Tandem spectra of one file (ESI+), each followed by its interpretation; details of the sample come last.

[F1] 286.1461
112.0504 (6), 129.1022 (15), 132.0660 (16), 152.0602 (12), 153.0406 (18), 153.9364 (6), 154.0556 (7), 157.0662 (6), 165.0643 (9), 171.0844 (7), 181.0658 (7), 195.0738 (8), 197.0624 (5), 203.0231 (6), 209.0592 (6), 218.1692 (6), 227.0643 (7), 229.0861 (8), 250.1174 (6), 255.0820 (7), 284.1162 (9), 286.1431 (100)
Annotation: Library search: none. No formula scored well. Fragments with one fitting formula: 132.0660 C5H10NO3+. Observed at 0.9 min.

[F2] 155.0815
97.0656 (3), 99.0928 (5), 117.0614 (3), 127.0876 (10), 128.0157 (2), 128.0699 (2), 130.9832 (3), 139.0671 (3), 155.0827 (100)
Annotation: C7H11N2O2+; most likely C7H10N2O2 as [M+H]+. No structure assigned. Observed at 0.7 min.

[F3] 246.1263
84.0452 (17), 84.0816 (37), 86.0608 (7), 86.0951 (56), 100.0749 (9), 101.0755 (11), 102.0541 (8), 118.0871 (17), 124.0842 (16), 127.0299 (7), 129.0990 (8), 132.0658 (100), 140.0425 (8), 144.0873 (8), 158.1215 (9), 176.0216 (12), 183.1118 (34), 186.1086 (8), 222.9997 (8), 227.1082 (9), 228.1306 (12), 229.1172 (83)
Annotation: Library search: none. No formula scored well. Fragments with one fitting formula: 118.0871 C5H12NO2+, 86.0608 C4H8NO+, 84.0816 C5H10N+, 84.0452 C4H6NO+. Commonly read as 84.0816 (lysine or pipecolate immonium), 84.0452 (glutamate or glutamine fragment), though other structures fit. Observed at 0.6 min.

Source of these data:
Species: Homo sapiens
Acquired on: maXis impact HD
Material: stool (fecal swab)
Extract: 90% ethanol-water
Method: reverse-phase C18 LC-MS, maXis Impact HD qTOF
Project: American Gut Phase 1 - Metabolomics
